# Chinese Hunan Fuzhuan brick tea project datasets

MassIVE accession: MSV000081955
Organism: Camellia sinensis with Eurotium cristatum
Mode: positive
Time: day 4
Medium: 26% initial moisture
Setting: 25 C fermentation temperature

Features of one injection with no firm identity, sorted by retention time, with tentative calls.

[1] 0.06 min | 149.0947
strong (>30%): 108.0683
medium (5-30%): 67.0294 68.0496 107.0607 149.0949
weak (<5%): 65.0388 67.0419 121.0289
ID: By mass alone: 107.0607 C6H7N2+.

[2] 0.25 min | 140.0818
strong (>30%): 58.0291 [C2H4NO+ (loss of C4H6N2)]
medium (5-30%): 98.0715 [C4H8N3+ (loss of C2H2O)] 99.0555 [C4H7N2O+ (loss of C2H3N)] 111.9685 116.9724 140.0819 [precursor]
weak (<5%): 54.9473 57.0452 88.9527 129.9794
ID: Ion C6H10N3O+, likely [M+H]+ of C6H9N3O; structure open.
Structure candidates for C6H9N3O [M+H]+, most likely first: 2-methoxy-4,6-dimethyl-1,3,5-triazine, COc1nc(C)nc(C)n1: 0.13; something else: 0.87

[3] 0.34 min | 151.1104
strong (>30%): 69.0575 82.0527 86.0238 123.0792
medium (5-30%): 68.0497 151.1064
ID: Precursor loses C2H4 to 123.0792.

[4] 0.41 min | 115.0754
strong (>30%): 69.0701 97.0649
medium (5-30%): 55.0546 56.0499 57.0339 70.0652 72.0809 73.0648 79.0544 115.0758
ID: Precursor loses H2O to 97.0649, 2 H2O to 79.0544, CH2O2 to 69.0701, C2H4O2 to 55.0546. By mass alone: 97.0649 C6H9O+, 73.0648 C4H9O+, 70.0652 C4H8N+, 69.0701 C5H9+, 57.0339 C3H5O+, 56.0499 C3H6N+, 55.0546 C4H7+. Commonly read as 70.0652 (proline immonium), though other structures fit.

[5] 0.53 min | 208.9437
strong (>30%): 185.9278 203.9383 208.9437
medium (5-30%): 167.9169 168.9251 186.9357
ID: Likely inorganic or metal-containing ion.

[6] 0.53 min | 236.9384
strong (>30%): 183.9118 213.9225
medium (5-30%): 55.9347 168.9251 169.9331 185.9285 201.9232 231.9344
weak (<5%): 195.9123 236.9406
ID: Likely inorganic or metal-containing ion.

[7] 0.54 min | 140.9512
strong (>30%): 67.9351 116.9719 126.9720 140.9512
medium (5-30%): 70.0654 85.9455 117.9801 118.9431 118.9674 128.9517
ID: Likely inorganic or metal-containing ion.

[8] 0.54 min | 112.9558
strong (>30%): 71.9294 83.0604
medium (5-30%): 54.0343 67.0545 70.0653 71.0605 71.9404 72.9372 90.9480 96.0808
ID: Likely inorganic or metal-containing ion. This scan alone may not settle the call.

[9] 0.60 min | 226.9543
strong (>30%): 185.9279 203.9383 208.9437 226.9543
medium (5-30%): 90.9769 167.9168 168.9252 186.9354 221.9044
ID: Likely inorganic or metal-containing ion.

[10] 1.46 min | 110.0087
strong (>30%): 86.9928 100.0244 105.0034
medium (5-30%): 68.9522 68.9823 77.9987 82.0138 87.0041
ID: Reads as magnesium adduct ion (MgC3H4NO2+).

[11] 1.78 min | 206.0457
strong (>30%): 206.0467 [precursor]
medium (5-30%): 86.0967 [C5H12N+] 146.9730 [C2H4NaO4S+ (loss of C3H9N)]
weak (<5%): 117.9479
ID: Ion C5H13NNaO4S+, likely [M+Na]+ of C5H13NO4S; structure open. Class: Organic sulfuric acids and derivatives.
Structure candidates for C5H13NO4S [M+Na]+, most likely first: choline sulfate, C[N+](C)(C)CCOS(=O)(=O)[O-]: 0.41; CCCNCCOS(=O)(=O)O (in silico): 0.04; something else: 0.55

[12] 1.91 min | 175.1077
strong (>30%): 84.0445 [C4H6NO+ (loss of C3H9NO2)] 158.0812 [C7H12NO3+ (loss of NH3)]
medium (5-30%): 88.0216 112.0758 [C6H10NO+ (loss of CH5NO2)] 129.1023 [C6H13N2O+ (loss of CH2O2)] 130.0499 [C5H8NO3+ (loss of C2H7N)] 175.1077 [precursor]
weak (<5%): 56.0498 [C3H6N+] 70.0652 [C4H8N+] 85.0285 [C4H5O2+ (loss of C3H10N2O)]
ID: Likely Theanine, CCNC(=O)CCC(N)C(=O)O (C7H14N2O3, [M+H]+). Class: Carboxylic acids and derivatives.
Structure candidates for C7H14N2O3 [M+H]+, most likely first: Theanine, CCNC(=O)CCC(N)C(=O)O: 0.88; something else: 0.12

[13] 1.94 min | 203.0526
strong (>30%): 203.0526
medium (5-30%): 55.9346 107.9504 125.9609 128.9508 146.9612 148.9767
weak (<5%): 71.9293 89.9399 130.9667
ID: Likely inorganic or metal-containing ion.

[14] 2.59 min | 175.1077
strong (>30%): 84.0445 [C4H6NO+ (loss of C3H9NO2)] 158.0813 [C7H12NO3+ (loss of NH3)]
medium (5-30%): 88.0217 129.1022 [C6H13N2O+ (loss of CH2O2)] 130.0499 [C5H8NO3+ (loss of C2H7N)] 175.1078 [precursor]
weak (<5%): 56.0498 [C3H6N+] 85.0284 [C4H5O2+ (loss of C3H10N2O)] 130.0325
ID: Likely Theanine, CCNC(=O)CCC(N)C(=O)O (C7H14N2O3, [M+H]+).
Structure candidates for C7H14N2O3 [M+H]+, most likely first: Theanine, CCNC(=O)CCC(N)C(=O)O: 0.88; something else: 0.12

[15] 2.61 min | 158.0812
strong (>30%): 158.0818 [precursor]
medium (5-30%): 72.0446 [C3H6NO+ (loss of C4H6O2)] 85.0287 [C4H5O2+ (loss of C3H7NO)]
weak (<5%): 51.0789
ID: Ion C7H12NO3+, likely [M+H]+ of C7H11NO3; structure open.
Structure candidates for C7H11NO3 [M+H]+, most likely first: N,N-dimethyl-2,3-dihydro-1,4-dioxine-5-carboxamide, CN(C)C(=O)C1=COCCO1: 0.24; CN(C)C(=O)C1CCC(=O)O1: 0.03; something else: 0.73

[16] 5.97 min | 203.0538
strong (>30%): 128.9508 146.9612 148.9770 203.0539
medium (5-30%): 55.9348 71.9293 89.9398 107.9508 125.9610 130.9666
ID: Likely inorganic or metal-containing ion.

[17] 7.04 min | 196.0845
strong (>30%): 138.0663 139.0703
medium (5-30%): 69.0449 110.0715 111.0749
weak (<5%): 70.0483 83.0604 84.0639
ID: By mass alone: 138.0663 C6H8N3O+, 110.0715 C5H8N3+, 69.0449 C3H5N2+.

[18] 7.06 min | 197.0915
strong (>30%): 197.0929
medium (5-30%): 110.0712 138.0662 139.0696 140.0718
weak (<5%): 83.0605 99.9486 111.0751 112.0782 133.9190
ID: By mass alone: 138.0662 C6H8N3O+, 83.0605 C4H7N2+.

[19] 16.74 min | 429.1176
strong (>30%): 149.0235 [C8H5O3+] 193.0495 [C10H9O4+] 429.1179 [precursor]
medium (5-30%): 237.0759 [C12H13O5+] 385.0926 [C20H17O8+ (loss of C2H4O)]
weak (<5%): 99.9666 100.0950 163.0090 417.0960
ID: Ion C22H21O9+, likely [M+H]+ of C22H20O9; structure open.
Structure candidates for C22H20O9 [M+H]+, most likely first: O=C1OCCOCCOC(=O)c2ccc(cc2)C(=O)OCCOC(=O)c2ccc1cc2: 0.14; O=C1OCCOCCOC(=O)c2ccccc2C(=O)OCCOC(=O)c2ccccc21: 0.13; O=C1OCCOCCOC(=O)c2cccc(c2)C(=O)OCCOC(=O)c2cccc1c2: 0.12; something else: 0.61

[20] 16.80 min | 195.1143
strong (>30%): 195.1145 [precursor]
medium (5-30%): 57.0703 [C4H9+] 69.0701 [C5H9+] 125.0361 [C3H10O3P+ (loss of C5H10)] 138.0663 139.0518 [C4H12O3P+ (loss of C4H8)]
weak (<5%): 110.0714 121.0414 153.0676 [C5H14O3P+ (loss of C3H6)] 163.0390
ID: Ion C8H20O3P+, likely [M+H]+ of C8H19O3P; structure open. Class: Organic phosphonic acids and derivatives.
Structure candidates for C8H19O3P [M+H]+, most likely first: Octylphosphonic acid, CCCCCCCCP(=O)(O)O: 0.27; 6-methylheptylphosphonic acid, CC(C)CCCCCP(=O)(O)O: 0.03; something else: 0.70

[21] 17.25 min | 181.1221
strong (>30%): 181.1222 [precursor]
medium (5-30%): 57.9351 93.0699 [C7H9+ (loss of C4H8O2)] 95.0856 [C7H11+ (loss of C4H6O2)] 107.0855 [C8H11+ (loss of C3H6O2)] 116.9719 121.1011 [C9H13+ (loss of C2H4O2)] 135.1168 [C10H15+ (loss of CH2O2)] 139.9879 163.1117 [C11H15O+ (loss of H2O)]
ID: Likely Dihydroactinidiolide, CC1(C)CCCC2(C)OC(=O)C=C12 (C11H16O2, [M+H]+).
Structure candidates for C11H16O2 [M+H]+, most likely first: Dihydroactinidiolide, CC1(C)CCCC2(C)OC(=O)C=C12: 0.87; something else: 0.13

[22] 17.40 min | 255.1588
strong (>30%): 195.1378 [C12H19O2+ (loss of C2H4O2)]
medium (5-30%): 57.0702 [C4H9+] 95.0856 [C7H11+] 109.1014 [C8H13+] 111.0810 [C7H11O+] 151.1494 255.1578 [precursor]
weak (<5%): 129.1568
ID: Ion C14H23O4+, likely [M+H]+ of C14H22O4; structure open.

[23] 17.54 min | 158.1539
strong (>30%): 102.0914 [C5H12NO+ (loss of C4H8)] 158.1540 [precursor]
medium (5-30%): 57.0702 [C4H9+]
weak (<5%): 74.9376 92.9482
ID: Ion C9H20NO+, likely [M+H]+ of C9H19NO; structure open.

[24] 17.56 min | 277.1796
strong (>30%): 277.1797 [precursor]
medium (5-30%): 57.0703 [C4H9+] 179.1068 [C11H15O2+ (loss of C6H10O)] 235.1690 [C15H23O2+ (loss of C2H2O)]
weak (<5%): 60.0610 147.1231
ID: Tentatively (2,6-ditert-butyl-4-formylphenyl) acetate, CC(=O)Oc1c(C(C)(C)C)cc(C=O)cc1C(C)(C)C or a related isomer (C17H24O3, [M+H]+).
Structure candidates for C17H24O3 [M+H]+, most likely first: (2,6-ditert-butyl-4-formylphenyl) acetate, CC(=O)Oc1c(C(C)(C)C)cc(C=O)cc1C(C)(C)C: 0.21; (2,4-ditert-butyl-6-formylphenyl) acetate, CC(=O)Oc1c(C=O)cc(C(C)(C)C)cc1C(C)(C)C: 0.05; (3,6-ditert-butyl-2-formylphenyl) acetate, CC(=O)Oc1c(C(C)(C)C)ccc(C(C)(C)C)c1C=O: 0.03; CC(=O)OC=C1C=C(C(C)(C)C)C(=O)C(C(C)(C)C)=C1: 0.03; something else: 0.68

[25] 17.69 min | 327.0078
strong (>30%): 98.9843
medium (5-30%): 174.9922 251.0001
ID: Ion formula probably C9H19Cl3O4P+.
Structure candidates for C9H18Cl3O4P [M+H]+, most likely first: Tris(2-chloropropyl) phosphate, CC(Cl)COP(=O)(OCC(C)Cl)OCC(C)Cl: 0.19; Tris(1-chloro-2-propyl)phosphate, CC(CCl)OP(=O)(OC(C)CCl)OC(C)CCl: 0.17; bis(1-chloropropan-2-yl) 2-chloropropyl phosphate, CC(Cl)COP(=O)(OC(C)CCl)OC(C)CCl: 0.06; 1-chloropropan-2-yl bis(2-chloropropyl) phosphate, CC(Cl)COP(=O)(OCC(C)Cl)OC(C)CCl: 0.04; Tris(3-chloropropyl) phosphate, O=P(OCCCCl)(OCCCCl)OCCCCl: 0.04; something else: 0.50

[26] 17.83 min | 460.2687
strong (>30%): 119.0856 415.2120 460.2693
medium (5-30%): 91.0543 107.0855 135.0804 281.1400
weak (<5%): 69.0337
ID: Tentative formulas, best first: C26H38NO6+, score 0.85. Under C26H38NO6+: peaks explained: 415.2120 C24H31O6+, 135.0804 C9H11O+, 119.0856 C9H11+, 107.0855 C8H11+, 91.0543 C7H7+. Precursor loses C2H7N to 415.2120.

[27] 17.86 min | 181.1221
strong (>30%): 181.1223 [precursor]
medium (5-30%): 57.9351 93.0699 [C7H9+ (loss of C4H8O2)] 95.0856 [C7H11+ (loss of C4H6O2)] 107.0856 [C8H11+ (loss of C3H6O2)] 111.0805 [C7H11O+ (loss of C4H6O)] 116.9719 135.1169 [C10H15+ (loss of CH2O2)] 139.9879 153.1273 [C10H17O+ (loss of CO)]
ID: Ion formula C11H17O2+; adduct and structure open.

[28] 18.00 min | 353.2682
strong (>30%): 67.0544 [C5H7+] 79.0543 [C6H7+] 81.0700 [C6H9+] 93.0700 [C7H9+] 95.0856 [C7H11+] 261.2214 [C18H29O+ (loss of C3H8O3)] 353.2684 [precursor]
medium (5-30%): 107.0855 [C8H11+] 109.1017 [C8H13+] 243.2106 [C18H27+]
ID: A weak lead: MG 18:3, C21H36O4, [M+H]+.

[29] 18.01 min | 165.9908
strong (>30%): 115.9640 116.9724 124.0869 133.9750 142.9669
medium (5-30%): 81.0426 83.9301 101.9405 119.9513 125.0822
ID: Likely inorganic or metal-containing ion. This scan alone may not settle the call.

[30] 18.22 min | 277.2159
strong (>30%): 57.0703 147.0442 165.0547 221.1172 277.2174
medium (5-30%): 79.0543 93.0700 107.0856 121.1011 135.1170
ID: Ion formula C18H29O2+; adduct and structure open.

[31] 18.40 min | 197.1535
strong (>30%): 105.0336 109.1014 [C8H13+ (loss of C4H8O2)] 151.1481 [C11H19+ (loss of CH2O2)] 179.1435 [C12H19O+ (loss of H2O)] 197.1536 [precursor]
medium (5-30%): 57.0702 [C4H9+] 83.0858 [C6H11+] 95.0857 [C7H11+] 119.0490 137.0966 [C9H13O+ (loss of C3H8O)]
ID: Ion formula C12H21O2+; adduct and structure open.

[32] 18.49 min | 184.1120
strong (>30%): 107.0730 [C7H9N+•] 184.1122 [precursor]
medium (5-30%): 92.0496 [C6H6N+ (loss of C7H8)] 93.0573 [C6H7N+•] 106.0652 [C7H8N+ (loss of C6H6)] 169.0886 [C12H11N+•]
weak (<5%): 106.0369
ID: Tentatively 4-methyl-N-phenylaniline, Cc1ccc(Nc2ccccc2)cc1 or a related isomer (C13H13N, [M+H]+). Class: Benzene and substituted derivatives.

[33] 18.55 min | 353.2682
strong (>30%): 67.0544 [C5H7+] 81.0700 [C6H9+] 93.0700 [C7H9+] 95.0856 [C7H11+] 261.2217 [C18H29O+ (loss of C3H8O3)] 353.2689 [precursor]
medium (5-30%): 79.0541 [C6H7+] 91.0543 [C7H7+] 121.1015 [C9H13+] 243.2104 [C18H27+]
ID: A weak lead: MG 18:3, C21H36O4, [M+H]+.

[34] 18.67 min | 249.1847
strong (>30%): 249.1850 [precursor]
medium (5-30%): 57.0705 [C4H9+] 133.0648 [C9H9O+] 161.0957 [C11H13O+ (loss of C5H12O)] 193.1234 [C12H17O2+ (loss of C4H8)]
weak (<5%): 50.0559 78.0237 88.0235 177.9607
ID: Tentatively 3',5'-Bis(tert-butyl)-4'-hydroxyacetophenone, CC(=O)c1cc(C(C)(C)C)c(O)c(C(C)(C)C)c1 (C16H24O2, [M+H]+).
Structure candidates for C16H24O2 [M+H]+, most likely first: 3',5'-Bis(tert-butyl)-4'-hydroxyacetophenone, CC(=O)c1cc(C(C)(C)C)c(O)c(C(C)(C)C)c1: 0.60; methyl 3,5-ditert-butylbenzoate, COC(=O)c1cc(C(C)(C)C)cc(C(C)(C)C)c1: 0.09; COC=C1C=CC(=O)C(C(C)(C)C)=C1C(C)(C)C: 0.03; something else: 0.28
